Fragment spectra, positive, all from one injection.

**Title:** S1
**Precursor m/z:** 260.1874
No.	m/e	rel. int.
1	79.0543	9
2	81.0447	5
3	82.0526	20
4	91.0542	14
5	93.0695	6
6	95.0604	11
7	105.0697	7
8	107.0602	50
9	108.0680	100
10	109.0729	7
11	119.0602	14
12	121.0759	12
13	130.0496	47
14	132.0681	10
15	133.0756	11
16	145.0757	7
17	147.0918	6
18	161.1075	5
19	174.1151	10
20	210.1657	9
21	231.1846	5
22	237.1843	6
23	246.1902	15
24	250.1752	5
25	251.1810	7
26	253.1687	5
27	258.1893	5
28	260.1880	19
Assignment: Low-mass fragments fit 130.0496 C5H8NO3+, 95.0604 C5H7N2+, 81.0447 C4H5N2+. No confident formula. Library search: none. tR 400 s.

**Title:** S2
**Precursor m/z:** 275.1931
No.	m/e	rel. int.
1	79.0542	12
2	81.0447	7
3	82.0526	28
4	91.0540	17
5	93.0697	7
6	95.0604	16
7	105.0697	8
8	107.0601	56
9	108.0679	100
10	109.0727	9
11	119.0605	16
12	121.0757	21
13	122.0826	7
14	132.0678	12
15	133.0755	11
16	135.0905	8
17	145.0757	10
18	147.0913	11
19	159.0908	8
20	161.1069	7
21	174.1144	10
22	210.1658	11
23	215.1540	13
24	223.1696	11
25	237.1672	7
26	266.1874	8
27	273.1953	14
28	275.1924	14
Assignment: No confident formula. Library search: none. tR 409 s.

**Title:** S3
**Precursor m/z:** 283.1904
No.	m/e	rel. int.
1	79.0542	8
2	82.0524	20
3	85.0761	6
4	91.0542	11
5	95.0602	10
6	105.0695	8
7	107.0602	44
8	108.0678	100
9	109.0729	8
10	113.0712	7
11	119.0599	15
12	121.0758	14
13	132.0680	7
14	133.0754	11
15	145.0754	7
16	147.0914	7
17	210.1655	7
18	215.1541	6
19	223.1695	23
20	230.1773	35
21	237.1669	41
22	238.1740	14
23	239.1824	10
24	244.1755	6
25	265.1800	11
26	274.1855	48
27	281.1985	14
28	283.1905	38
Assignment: Neutral losses: H2O to 265.1800, C2H4O2 to 223.1695. Low-mass fragments fit 119.0599 C7H7N2+, 105.0695 C8H9+, 95.0602 C5H7N2+, 91.0542 C7H7+, 85.0761 C4H9N2+, 79.0542 C6H7+. No confident formula. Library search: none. tR 396 s.

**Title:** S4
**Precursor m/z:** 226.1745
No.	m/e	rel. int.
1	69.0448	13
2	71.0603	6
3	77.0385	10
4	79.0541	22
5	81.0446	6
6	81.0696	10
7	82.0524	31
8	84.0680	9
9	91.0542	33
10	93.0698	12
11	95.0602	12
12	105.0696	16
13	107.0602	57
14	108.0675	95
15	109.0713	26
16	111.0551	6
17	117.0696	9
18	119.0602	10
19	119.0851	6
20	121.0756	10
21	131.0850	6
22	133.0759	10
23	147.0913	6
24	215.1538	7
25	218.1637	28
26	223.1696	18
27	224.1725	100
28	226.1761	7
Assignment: No confident formula. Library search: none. tR 405 s.

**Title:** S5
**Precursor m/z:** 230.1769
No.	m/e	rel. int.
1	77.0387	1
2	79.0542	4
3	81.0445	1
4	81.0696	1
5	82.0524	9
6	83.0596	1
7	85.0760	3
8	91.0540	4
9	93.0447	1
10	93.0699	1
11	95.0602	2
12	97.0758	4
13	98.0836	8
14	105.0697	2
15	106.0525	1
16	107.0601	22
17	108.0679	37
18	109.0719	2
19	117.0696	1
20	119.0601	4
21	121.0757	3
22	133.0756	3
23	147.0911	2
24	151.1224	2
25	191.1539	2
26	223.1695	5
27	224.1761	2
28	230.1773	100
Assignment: No confident formula. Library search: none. tR 413 s.

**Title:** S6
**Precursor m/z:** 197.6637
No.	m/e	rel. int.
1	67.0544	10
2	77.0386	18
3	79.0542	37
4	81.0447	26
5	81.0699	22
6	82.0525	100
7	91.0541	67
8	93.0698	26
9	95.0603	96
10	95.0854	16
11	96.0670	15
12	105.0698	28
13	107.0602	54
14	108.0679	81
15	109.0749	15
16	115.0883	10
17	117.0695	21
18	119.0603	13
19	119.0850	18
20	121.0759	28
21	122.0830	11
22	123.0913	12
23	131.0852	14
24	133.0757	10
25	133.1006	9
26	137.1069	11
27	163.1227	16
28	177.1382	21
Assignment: No confident formula. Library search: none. tR 399 s.

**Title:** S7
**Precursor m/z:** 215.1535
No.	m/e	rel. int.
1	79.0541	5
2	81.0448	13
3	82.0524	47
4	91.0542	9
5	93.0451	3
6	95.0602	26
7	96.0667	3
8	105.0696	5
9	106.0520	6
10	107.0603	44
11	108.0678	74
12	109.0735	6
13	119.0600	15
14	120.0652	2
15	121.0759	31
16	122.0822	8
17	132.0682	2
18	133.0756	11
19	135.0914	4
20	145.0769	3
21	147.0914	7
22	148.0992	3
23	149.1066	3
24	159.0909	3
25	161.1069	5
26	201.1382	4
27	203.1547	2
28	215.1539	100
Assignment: C14H19N2+; most likely C14H18N2 as [M+H]+. No structure assigned. (p = 0.73). tR 412 s.
Assigned peaks: 215.1539: C14H19N2+ (precursor); 201.1382: C13H17N2+ loss of CH2; 149.1066: C9H13N2+ loss of C5H6; 119.0600: C7H7N2+ loss of C7H12; 107.0603: C6H7N2+; 105.0696: C8H9+; 95.0602: C5H7N2+; 91.0542: C7H7+; 81.0448: C4H5N2+; 79.0541: C6H7+

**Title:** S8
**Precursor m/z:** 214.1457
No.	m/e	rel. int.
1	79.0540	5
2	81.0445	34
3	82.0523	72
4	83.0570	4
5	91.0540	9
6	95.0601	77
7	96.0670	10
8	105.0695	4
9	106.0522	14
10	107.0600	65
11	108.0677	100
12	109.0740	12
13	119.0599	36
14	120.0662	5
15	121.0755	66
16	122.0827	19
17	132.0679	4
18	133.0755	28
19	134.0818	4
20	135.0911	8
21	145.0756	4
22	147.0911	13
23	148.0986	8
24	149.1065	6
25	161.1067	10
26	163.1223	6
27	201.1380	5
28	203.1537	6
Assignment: No confident formula. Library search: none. tR 395 s.

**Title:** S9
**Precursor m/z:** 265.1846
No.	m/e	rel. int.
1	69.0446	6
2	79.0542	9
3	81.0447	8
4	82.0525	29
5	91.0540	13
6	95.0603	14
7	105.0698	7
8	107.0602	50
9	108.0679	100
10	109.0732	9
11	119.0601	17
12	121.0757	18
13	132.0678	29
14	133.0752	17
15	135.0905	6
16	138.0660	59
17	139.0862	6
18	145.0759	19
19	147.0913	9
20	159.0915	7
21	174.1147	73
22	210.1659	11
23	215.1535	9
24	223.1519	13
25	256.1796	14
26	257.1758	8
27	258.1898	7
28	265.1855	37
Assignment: No confident formula. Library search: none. tR 399 s.

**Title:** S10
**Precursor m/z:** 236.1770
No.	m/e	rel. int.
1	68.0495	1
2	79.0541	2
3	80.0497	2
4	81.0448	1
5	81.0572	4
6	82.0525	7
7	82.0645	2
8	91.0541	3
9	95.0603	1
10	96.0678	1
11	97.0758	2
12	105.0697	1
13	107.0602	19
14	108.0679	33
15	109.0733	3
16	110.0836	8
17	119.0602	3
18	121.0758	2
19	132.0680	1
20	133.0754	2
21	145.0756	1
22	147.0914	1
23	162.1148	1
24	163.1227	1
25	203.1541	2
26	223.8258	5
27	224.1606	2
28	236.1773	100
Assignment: Low-mass fragments fit 97.0758 C5H9N2+, 91.0541 C7H7+, 79.0541 C6H7+. No confident formula. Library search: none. tR 413 s.

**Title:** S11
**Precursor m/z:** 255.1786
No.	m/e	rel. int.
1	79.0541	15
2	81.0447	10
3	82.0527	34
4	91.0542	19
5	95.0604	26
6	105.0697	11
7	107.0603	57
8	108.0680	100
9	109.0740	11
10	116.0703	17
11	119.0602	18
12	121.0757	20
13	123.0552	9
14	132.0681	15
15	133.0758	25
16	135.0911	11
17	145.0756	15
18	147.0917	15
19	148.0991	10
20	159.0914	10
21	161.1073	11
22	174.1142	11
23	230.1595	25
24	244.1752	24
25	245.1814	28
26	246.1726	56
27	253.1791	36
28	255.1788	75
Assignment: Low-mass fragments fit 116.0703 C5H10NO2+, 79.0541 C6H7+. No confident formula. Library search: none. tR 398 s.

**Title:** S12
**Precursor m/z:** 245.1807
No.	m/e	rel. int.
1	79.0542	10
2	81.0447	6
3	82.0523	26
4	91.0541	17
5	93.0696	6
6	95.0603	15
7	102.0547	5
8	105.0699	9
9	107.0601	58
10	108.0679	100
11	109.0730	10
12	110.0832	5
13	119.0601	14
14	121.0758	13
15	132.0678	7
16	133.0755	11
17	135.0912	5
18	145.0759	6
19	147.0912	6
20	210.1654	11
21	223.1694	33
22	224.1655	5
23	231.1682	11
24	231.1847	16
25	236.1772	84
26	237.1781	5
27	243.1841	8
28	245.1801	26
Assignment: No confident formula. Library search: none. tR 397 s.

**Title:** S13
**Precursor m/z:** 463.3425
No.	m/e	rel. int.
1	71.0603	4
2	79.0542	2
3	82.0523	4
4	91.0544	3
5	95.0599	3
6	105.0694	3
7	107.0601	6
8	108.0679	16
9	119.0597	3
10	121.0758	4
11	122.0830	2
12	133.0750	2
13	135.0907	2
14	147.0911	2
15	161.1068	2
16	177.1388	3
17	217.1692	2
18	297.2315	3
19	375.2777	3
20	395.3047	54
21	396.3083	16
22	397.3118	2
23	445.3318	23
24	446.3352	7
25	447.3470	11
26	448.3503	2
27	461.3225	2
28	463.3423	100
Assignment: Neutral losses: H2O to 445.3318. Low-mass fragments fit 95.0599 C5H7N2+, 91.0544 C7H7+, 71.0603 C3H7N2+. No confident formula. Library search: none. tR 404 s.

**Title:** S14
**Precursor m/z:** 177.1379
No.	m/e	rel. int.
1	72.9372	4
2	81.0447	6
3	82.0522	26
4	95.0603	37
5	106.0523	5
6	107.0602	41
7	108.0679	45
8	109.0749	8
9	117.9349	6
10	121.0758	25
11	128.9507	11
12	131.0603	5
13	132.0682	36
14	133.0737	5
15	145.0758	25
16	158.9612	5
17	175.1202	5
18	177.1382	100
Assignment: C11H17N2+; most likely C11H16N2 as [M+H]+. No structure assigned. (p = 0.78). tR 410 s.
Assigned peaks: 177.1382: C11H17N2+ (precursor); 109.0749: C6H9N2+ loss of C5H8; 107.0602: C6H7N2+ loss of C5H10; 95.0603: C5H7N2+ loss of C6H10; 81.0447: C4H5N2+ loss of C7H12
Ranked candidates for C11H16N2 [M+H]+: (Cyclohexylmethyl)pyrazine, c1cnc(CC2CCCCC2)cn1 0.47; something else 0.53

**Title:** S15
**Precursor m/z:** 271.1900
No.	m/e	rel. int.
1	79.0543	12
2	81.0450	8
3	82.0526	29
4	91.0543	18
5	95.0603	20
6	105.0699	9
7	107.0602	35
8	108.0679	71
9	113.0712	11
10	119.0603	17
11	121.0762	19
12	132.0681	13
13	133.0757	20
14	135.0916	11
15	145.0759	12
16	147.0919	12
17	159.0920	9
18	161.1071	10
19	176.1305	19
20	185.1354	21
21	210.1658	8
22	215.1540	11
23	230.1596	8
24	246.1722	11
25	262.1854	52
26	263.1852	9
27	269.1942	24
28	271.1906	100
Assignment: Low-mass fragments fit 95.0603 C5H7N2+, 81.0450 C4H5N2+, 79.0543 C6H7+. No confident formula. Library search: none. tR 400 s.

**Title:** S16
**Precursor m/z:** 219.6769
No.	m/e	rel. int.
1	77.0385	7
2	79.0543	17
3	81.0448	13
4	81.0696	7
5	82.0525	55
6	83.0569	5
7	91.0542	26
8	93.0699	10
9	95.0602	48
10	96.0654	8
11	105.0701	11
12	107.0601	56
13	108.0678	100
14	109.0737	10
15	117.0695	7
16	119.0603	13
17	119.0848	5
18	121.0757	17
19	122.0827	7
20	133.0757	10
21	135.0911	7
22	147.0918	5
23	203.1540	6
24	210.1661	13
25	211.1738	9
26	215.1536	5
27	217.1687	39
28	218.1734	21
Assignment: No confident formula. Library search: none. tR 401 s.

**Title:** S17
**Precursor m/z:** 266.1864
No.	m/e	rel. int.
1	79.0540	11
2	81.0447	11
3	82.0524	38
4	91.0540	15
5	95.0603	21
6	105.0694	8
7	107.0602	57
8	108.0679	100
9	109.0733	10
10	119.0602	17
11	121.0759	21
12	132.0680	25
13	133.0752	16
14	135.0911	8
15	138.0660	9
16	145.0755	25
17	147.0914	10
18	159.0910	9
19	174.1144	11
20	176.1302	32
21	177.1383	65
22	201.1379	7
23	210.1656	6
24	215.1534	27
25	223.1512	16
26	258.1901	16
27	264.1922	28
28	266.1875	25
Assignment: Low-mass fragments fit 105.0694 C8H9+, 95.0603 C5H7N2+, 91.0540 C7H7+, 81.0447 C4H5N2+, 79.0540 C6H7+. Formula candidates: C14H24N3O2+, score 0.26. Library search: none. tR 410 s.

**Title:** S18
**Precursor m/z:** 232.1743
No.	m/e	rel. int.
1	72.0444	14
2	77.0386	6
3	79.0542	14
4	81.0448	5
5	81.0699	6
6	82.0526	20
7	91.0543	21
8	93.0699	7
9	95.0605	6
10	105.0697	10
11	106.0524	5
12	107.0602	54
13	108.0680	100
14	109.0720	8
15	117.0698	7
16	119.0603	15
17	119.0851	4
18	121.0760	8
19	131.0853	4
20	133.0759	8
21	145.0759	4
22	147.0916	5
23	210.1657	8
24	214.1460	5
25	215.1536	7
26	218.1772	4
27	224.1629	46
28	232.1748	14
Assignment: Low-mass fragments fit 72.0444 C3H6NO+. No confident formula. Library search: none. tR 399 s.

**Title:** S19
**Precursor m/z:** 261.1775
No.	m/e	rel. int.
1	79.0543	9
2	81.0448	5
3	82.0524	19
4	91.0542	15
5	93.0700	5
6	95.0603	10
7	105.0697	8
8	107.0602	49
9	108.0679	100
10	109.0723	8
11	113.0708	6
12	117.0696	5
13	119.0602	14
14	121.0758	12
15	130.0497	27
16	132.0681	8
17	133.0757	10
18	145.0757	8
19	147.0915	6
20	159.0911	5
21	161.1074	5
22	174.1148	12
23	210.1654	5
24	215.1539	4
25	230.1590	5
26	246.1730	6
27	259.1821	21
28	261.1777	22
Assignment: No confident formula. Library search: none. tR 402 s.

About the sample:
Sample origin: Spongionella (sponge)
Setting: Solomon Islands
Extract: dichloromethane-methanol (1:1)
Method: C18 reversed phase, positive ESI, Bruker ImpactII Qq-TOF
Material: frozen sponge tissue
Project: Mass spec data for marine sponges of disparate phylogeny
